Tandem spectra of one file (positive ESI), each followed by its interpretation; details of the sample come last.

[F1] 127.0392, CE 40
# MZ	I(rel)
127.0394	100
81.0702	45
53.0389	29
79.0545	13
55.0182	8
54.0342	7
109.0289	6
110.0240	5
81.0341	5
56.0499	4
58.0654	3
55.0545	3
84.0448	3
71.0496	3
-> Composition C6H7O3+; not identified further. RT 12.8 min.

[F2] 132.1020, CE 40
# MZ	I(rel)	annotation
86.0967	100	C5H12N+
69.0701	11	C5H9+
55.0544	4
132.1022	3	C6H14NO2+ (precursor)
87.0442	3
88.0044	3
58.0654	3
-> [M+H]+ of C6H13NO2; a weak lead is Isoleucine, CCC(C)C(N)C(=O)O or something close to it. Likely class: Carboxylic acids and derivatives. Estimated probability 0.53. RT 12.8 min.
Ranked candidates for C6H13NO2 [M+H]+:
  Isoleucine, CCC(C)C(N)C(=O)O, p=26%
  Leucine, CC(C)CC(N)C(=O)O, p=9%
  Norleucine, CCCCC(N)C(=O)O, p=3%
  not listed, p=62%

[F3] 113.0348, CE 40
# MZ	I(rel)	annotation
70.0290	100	C3H4NO+
113.0347	83	C4H5N2O2+ (precursor)
96.0082	51	C4H2NO2+
68.0245	42
61.9282	26
90.0010	12
70.0654	11
59.9305	11
71.0606	9
53.0023	8	C3HO+
95.0239	8	C4H3N2O+
95.0608	8
89.0031	7
80.9957	7
-> Tentatively Uracil, O=c1cc[nH]c(=O)[nH]1 (C4H4N2O2, [M+H]+). Estimated probability 0.51. RT 12.9 min.
Ranked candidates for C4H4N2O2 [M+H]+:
  Uracil, O=c1cc[nH]c(=O)[nH]1, p=51%
  4-iminooxazin-3-one, N=c1cco[nH]c1=O, p=6%
  not listed, p=43%

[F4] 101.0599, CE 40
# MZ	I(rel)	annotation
55.0545	100	C4H7+
59.0607	48
59.0495	21	C3H7O+
57.0532	10
101.0599	10	C5H9O2+ (precursor)
56.0499	7
83.0495	5	C5H7O+
56.0580	5
83.0685	4
-> Composition C5H9O2+; not identified further. A better scan would help confirm this. Estimated probability 0.98. RT 12.9 min.

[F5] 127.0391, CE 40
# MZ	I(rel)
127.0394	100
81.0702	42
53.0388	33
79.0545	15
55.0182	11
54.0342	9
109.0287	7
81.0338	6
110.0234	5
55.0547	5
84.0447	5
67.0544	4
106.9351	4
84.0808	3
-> Composition C6H7O3+; not identified further. RT 12.9 min.

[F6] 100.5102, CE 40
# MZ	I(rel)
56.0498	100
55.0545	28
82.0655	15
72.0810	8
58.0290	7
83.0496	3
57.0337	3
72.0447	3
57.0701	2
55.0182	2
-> Not annotated. The spectrum may be mixed. RT 13.0 min.

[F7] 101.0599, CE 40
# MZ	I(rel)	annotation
55.0545	100	C4H7+
59.0607	60
59.0494	15	C3H7O+
57.0532	8
56.0498	8
-> Likely formula C5H8O2 ([M+H]+, ion C5H9O2+). Estimated probability 0.86. RT 13.0 min.
Ranked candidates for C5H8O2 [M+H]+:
  5-valerolactone, O=C1CCCCO1, p=16%
  3,3-Dimethylacrylic acid, CC(C)=CC(=O)O, p=6%
  4-pentenoic acid, C=CCCC(=O)O, p=5%
  Tiglic acid, CC=C(C)C(=O)O, p=5%
  Gamma-Valerolactone, CC1CCC(=O)O1, p=3%
  not listed, p=65%

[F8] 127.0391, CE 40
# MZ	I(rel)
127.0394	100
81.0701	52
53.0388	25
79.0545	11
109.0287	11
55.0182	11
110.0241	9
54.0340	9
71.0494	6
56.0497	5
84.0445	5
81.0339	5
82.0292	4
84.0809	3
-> Composition C6H7O3+; not identified further. RT 13.0 min.

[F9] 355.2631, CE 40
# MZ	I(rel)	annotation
145.1016	100	C11H13+
93.0700	99	C7H9+
91.0547	85	C7H7+
81.0702	79	C6H9+
95.0852	73	C7H11+
119.0862	71	C9H11+
202.0789	60
177.9318	59
157.1010	58	C12H13+
105.0699	57	C8H9+
269.7162	57
107.0860	56	C8H11+
159.1178	51	C12H15+
73.0472	50
-> Best ion formula, uncertain: C24H35O2+. Estimated probability 0.71. RT 13.1 min.
Ranked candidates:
  CC(=O)OC1CCC2(C)C(CCC3C2CCC24C=C=CCC2CCC34)C1 as [M+H]+, p=25%
  C=C(C)C1=CCC2C3CC=C4CC(OC(C)=O)CCC4(C)C3CCC12C as [M+H]+, p=6%
  C#CCC(C)C1CCC2C(=CC=C3CC(O)CC(O)C3=C)CCCC21C as [M+H]+, p=5%
  Apocholic acid, CC(CCC(=O)O)C1CCC2=C3CCC4CC(O)CCC4(C)C3CC(O)C21C as [M+H-2H2O]+, p=3%
  not listed, p=61%

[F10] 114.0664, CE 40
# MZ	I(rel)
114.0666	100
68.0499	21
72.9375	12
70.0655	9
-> Likely formula C4H7N3O ([M+H]+, ion C4H8N3O+). RT 13.1 min.

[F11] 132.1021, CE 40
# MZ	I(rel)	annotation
86.0967	100	C5H12N+
69.0700	13	C5H9+
58.0655	5	C3H8N+
55.0545	4
115.9646	3
70.0654	3
132.1024	3	C6H14NO2+ (precursor)
84.0810	3
-> [M+H]+ of C6H13NO2; a weak lead is Isoleucine, CCC(C)C(N)C(=O)O or something close to it. Estimated probability 0.53. RT 13.2 min.
Ranked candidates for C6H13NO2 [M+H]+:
  Isoleucine, CCC(C)C(N)C(=O)O, p=26%
  Leucine, CC(C)CC(N)C(=O)O, p=9%
  Norleucine, CCCCC(N)C(=O)O, p=3%
  not listed, p=62%

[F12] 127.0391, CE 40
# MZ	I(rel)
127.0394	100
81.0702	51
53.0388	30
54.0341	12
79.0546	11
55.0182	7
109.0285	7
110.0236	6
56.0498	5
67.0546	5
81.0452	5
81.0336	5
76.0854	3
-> Composition C6H7O3+; not identified further. RT 13.2 min.

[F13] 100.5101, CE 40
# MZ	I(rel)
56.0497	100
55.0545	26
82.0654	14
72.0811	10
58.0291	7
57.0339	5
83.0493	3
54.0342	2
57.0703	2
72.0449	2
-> No confident match or formula. The spectrum may be mixed. RT 13.2 min.

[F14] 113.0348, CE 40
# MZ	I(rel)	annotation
113.0349	100	C4H5N2O2+ (precursor)
70.0290	91	C3H4NO+
96.0083	73	C4H2NO2+
68.0246	36
61.9282	30
71.0607	17
90.0012	16
59.9305	14
68.0135	10	C3H2NO+
53.0027	8	C3HO+
-> Tentatively Uracil, O=c1cc[nH]c(=O)[nH]1 (C4H4N2O2, [M+H]+). Estimated probability 0.52. RT 13.2 min.
Ranked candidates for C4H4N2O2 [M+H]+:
  Uracil, O=c1cc[nH]c(=O)[nH]1, p=52%
  4-iminooxazin-3-one, N=c1cco[nH]c1=O, p=6%
  not listed, p=42%

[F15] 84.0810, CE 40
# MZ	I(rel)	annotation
84.0809	100	C5H10N+ (precursor)
56.0498	71	C3H6N+
55.0547	11	C4H7+
55.0435	5
-> Likely formula C5H9N ([M+H]+, ion C5H10N+). Estimated probability 0.75. RT 13.3 min.
Ranked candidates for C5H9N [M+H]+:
  Pentanenitrile, CCCCC#N, p=8%
  2-Methylbutyronitrile, CCC(C)C#N, p=5%
  2-methyl-1-azabicyclo[1.1.1]pentane, CC1C2CN1C2, p=4%
  not listed, p=83%

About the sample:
Organism or sample type: Homo sapiens
Mass spectrometer: Thermo Fusion Tribrid Orbitrap
This injection: extract: 80% methanol with 0.1% formic acid; material: feces; chromatography: Reversed phase; BEH C18 column (2.1 × 100 mm, 1.7 µm particle size; ); treatment: defined diet
Dataset: Global profiling for human feces
Accession: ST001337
